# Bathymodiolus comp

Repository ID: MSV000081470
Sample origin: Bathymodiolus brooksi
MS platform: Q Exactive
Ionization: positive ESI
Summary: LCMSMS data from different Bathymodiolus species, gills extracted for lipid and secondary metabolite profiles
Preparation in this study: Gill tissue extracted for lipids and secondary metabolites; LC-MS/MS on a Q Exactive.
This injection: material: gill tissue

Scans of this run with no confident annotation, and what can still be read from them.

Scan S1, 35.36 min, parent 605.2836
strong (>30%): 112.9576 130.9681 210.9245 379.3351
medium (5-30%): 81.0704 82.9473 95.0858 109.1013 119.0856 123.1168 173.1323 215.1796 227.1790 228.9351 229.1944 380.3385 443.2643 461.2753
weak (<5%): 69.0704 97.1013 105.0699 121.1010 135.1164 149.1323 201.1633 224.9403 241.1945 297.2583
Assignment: By mass alone: 123.1168 C9H15+, 119.0856 C9H11+, 109.1013 C8H13+, 95.0858 C7H11+, 81.0704 C6H9+. No confident formula. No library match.

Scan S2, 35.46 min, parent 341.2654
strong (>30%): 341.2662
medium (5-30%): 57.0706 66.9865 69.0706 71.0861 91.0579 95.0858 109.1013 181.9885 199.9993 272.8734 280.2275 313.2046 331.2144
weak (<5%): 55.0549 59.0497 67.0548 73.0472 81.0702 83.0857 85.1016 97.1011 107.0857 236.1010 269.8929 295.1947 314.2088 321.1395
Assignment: By mass alone: 109.1013 C8H13+, 107.0857 C8H11+, 97.1011 C7H13+, 95.0858 C7H11+, 85.1016 C6H13+, 83.0857 C6H11+, 81.0702 C6H9+, 71.0861 C5H11+, 69.0706 C5H9+, 67.0548 C5H7+, 59.0497 C3H7O+, 55.0549 C4H7+. No confident formula. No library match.

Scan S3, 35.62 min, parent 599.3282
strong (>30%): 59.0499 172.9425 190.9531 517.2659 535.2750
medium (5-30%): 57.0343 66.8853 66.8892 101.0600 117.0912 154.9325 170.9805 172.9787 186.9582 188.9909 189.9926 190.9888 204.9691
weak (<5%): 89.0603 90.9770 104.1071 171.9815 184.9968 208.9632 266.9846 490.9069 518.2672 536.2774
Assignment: By mass alone: 117.0912 C6H13O2+, 101.0600 C5H9O2+. No confident formula. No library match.

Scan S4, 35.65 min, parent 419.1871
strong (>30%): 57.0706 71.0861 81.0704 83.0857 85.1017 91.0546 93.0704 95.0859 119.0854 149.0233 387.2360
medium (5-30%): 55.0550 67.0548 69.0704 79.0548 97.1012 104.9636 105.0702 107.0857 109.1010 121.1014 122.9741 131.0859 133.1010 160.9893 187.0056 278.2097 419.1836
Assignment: By mass alone: 149.0233 C8H5O3+, 133.1010 C10H13+, 131.0859 C10H11+, 121.1014 C9H13+, 119.0854 C9H11+, 109.1010 C8H13+, 107.0857 C8H11+, 105.0702 C8H9+, 97.1012 C7H13+, 95.0859 C7H11+, 93.0704 C7H9+, 91.0546 C7H7+, 85.1017 C6H13+, 83.0857 C6H11+, 81.0704 C6H9+, 79.0548 C6H7+, 71.0861 C5H11+, 69.0704 C5H9+, 67.0548 C5H7+, 57.0706 C4H9+. Commonly read as 149.0233 (phthalate), 91.0546 (benzyl or tropylium), though other structures fit. No confident formula. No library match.

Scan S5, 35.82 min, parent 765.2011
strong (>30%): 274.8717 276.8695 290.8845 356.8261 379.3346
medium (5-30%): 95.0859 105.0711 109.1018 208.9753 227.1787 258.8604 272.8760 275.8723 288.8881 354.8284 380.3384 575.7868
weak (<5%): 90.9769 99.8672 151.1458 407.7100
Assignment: By mass alone: 109.1018 C8H13+, 95.0859 C7H11+. No confident formula. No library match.

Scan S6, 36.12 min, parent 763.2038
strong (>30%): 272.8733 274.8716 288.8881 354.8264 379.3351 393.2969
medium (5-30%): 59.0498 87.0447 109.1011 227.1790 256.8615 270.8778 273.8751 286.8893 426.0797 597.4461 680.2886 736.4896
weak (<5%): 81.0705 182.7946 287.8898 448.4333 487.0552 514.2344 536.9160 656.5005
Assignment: By mass alone: 109.1011 C8H13+, 87.0447 C4H7O2+, 59.0498 C3H7O+. No confident formula. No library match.

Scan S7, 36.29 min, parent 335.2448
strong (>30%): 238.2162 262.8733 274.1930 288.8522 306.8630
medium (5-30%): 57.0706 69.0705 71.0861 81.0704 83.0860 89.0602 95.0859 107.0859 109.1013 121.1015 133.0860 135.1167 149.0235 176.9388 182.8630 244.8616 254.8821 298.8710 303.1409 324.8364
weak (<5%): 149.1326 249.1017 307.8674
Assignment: By mass alone: 135.1167 C10H15+, 133.0860 C6H13O3+, 121.1015 C9H13+, 109.1013 C8H13+, 107.0859 C8H11+, 95.0859 C7H11+, 89.0602 C4H9O2+, 83.0860 C6H11+, 81.0704 C6H9+, 71.0861 C5H11+, 69.0705 C5H9+, 57.0706 C4H9+. No confident formula. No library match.

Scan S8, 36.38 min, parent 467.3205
strong (>30%): 101.0600 [C5H9O2+]
medium (5-30%): 59.0499 [C3H7O+] 89.0602 [C4H9O2+] 90.9771 133.0857 [C6H13O3+] 200.9739 264.9947 294.3150 295.3185 312.3260
weak (<5%): 57.0706 71.0860 81.0702 85.1017 268.9456 312.8355 313.3282 341.3049
Assignment: Likely formula C23H46O9 ([M+H]+, ion C23H47O9+).
Possible structures for C23H46O9 [M+H]+ (probability): CC(=O)OC(C)COC(C)COC(C)COC(C)COC(C)COC(C)COC(C)CO (in silico) (7%); CC(=O)OCC(C)OCC(C)OCC(C)OCC(C)OCC(C)OCC(C)OCC(C)O (in silico) (3%); something else (90%)

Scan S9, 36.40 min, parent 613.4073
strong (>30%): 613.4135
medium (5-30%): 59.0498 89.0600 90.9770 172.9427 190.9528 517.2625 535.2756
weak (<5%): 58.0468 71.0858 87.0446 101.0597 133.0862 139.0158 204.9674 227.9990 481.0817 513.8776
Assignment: By mass alone: 133.0862 C6H13O3+, 101.0597 C5H9O2+, 89.0600 C4H9O2+, 87.0446 C4H7O2+, 71.0858 C5H11+, 59.0498 C3H7O+. Commonly read as 133.0862 (polyethylene glycol unit), 89.0600 (polyethylene glycol unit), though other structures fit. No confident formula. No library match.

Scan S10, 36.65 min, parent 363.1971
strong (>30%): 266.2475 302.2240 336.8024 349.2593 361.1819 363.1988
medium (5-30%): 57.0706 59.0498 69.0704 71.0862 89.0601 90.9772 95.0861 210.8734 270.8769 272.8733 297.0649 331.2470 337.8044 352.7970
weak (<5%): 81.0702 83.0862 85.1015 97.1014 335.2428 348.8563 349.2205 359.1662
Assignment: By mass alone: 95.0861 C7H11+, 89.0601 C4H9O2+, 71.0862 C5H11+, 69.0704 C5H9+, 59.0498 C3H7O+, 57.0706 C4H9+. Commonly read as 89.0601 (polyethylene glycol unit), though other structures fit. No confident formula. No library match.

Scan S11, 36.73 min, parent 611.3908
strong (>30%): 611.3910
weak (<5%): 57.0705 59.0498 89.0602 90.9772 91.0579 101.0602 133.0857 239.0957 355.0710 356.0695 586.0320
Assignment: By mass alone: 101.0602 C5H9O2+, 89.0602 C4H9O2+, 59.0498 C3H7O+, 57.0705 C4H9+. Commonly read as 89.0602 (polyethylene glycol unit), though other structures fit. No confident formula. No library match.

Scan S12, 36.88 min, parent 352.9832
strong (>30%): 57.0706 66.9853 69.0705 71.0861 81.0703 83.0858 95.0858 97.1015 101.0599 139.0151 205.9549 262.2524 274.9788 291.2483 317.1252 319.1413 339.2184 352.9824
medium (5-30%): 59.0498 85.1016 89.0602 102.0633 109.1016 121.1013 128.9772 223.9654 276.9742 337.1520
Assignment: By mass alone: 121.1013 C9H13+, 109.1016 C8H13+, 101.0599 C5H9O2+, 97.1015 C7H13+, 95.0858 C7H11+, 89.0602 C4H9O2+, 85.1016 C6H13+, 83.0858 C6H11+, 81.0703 C6H9+, 71.0861 C5H11+, 69.0705 C5H9+, 59.0498 C3H7O+, 57.0706 C4H9+. Commonly read as 89.0602 (polyethylene glycol unit), though other structures fit. No confident formula. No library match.

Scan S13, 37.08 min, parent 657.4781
strong (>30%): 59.0499 [C3H7O+]
medium (5-30%): 57.0342 [C3H5O+] 89.0604 [C4H9O2+] 90.9771 101.0601 [C5H9O2+] 117.0912 [C6H13O2+] 268.2630
weak (<5%): 71.0861 [C5H11+] 97.0649 97.0919 115.0759 125.9395 133.0861 262.2542 267.1607 323.1342 [C13H23O9+] 341.7216 378.2008 386.3599 514.4943 597.5678
Assignment: Likely PPG (11), CC(O)COC(C)COC(C)COC(C)COC(C)COC(C)COC(C)COC(C)COC(C)COC(C)COC(C)CO (C33H68O12, [M+H]+). Class: Organooxygen compounds.
Possible structures for C33H68O12 [M+H]+ (probability): PPG (11), CC(O)COC(C)COC(C)COC(C)COC(C)COC(C)COC(C)COC(C)COC(C)COC(C)COC(C)CO (88%); something else (12%)

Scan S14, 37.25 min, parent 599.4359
strong (>30%): 59.0499 [C3H7O+]
medium (5-30%): 57.0343 [C3H5O+] 89.0602 [C4H9O2+] 90.9771 101.0602 [C5H9O2+] 117.0912 [C6H13O2+]
weak (<5%): 80.9480 115.0761 216.9109 348.2867 381.3879 453.9442 459.3483 539.2166
Assignment: [M+H]+ of C30H62O11; a weak lead is CC(O)COC(C)COC(C)COC(C)COC(C)COCC(C)OCC(C)OCC(C)OCC(C)OCC(C)O or something close to it.
Possible structures for C30H62O11 [M+H]+ (probability): PPG (10), CC(O)COC(C)COC(C)COC(C)COC(C)COC(C)COC(C)COC(C)COC(C)COC(C)CO (30%); CC(O)COC(C)COC(C)COC(C)COC(C)COCC(C)OCC(C)OCC(C)OCC(C)OCC(C)O (13%); something else (57%)

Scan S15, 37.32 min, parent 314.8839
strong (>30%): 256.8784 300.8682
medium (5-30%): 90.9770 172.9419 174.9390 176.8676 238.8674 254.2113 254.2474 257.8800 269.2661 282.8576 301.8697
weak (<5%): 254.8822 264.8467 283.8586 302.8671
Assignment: Likely inorganic or metal-containing ion.

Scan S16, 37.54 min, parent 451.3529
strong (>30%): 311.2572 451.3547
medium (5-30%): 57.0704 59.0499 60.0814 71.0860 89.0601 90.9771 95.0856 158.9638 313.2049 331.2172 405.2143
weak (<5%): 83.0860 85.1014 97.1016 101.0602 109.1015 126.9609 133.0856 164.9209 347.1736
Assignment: By mass alone: 109.1015 C8H13+, 101.0602 C5H9O2+, 97.1016 C7H13+, 95.0856 C7H11+, 89.0601 C4H9O2+, 85.1014 C6H13+, 83.0860 C6H11+, 71.0860 C5H11+, 60.0814 C3H10N+, 57.0704 C4H9+. Commonly read as 89.0601 (polyethylene glycol unit), though other structures fit. No confident formula. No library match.

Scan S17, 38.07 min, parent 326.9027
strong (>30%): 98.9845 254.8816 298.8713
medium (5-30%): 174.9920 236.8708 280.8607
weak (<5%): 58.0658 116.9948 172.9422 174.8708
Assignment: Likely inorganic or metal-containing ion.

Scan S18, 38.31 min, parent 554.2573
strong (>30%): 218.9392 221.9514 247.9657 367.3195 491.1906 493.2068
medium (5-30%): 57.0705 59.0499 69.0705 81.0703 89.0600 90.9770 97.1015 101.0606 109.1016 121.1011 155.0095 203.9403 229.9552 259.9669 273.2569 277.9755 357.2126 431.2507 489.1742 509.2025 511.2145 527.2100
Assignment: Precursor loses C2H7N to 509.2025. By mass alone: 121.1011 C9H13+, 109.1016 C8H13+, 97.1015 C7H13+, 89.0600 C4H9O2+, 81.0703 C6H9+, 69.0705 C5H9+, 59.0499 C3H7O+, 57.0705 C4H9+. No confident formula. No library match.

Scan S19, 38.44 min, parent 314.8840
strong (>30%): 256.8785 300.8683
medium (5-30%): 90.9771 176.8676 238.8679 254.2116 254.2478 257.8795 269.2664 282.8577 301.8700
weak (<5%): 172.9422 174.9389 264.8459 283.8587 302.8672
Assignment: Likely inorganic or metal-containing ion.
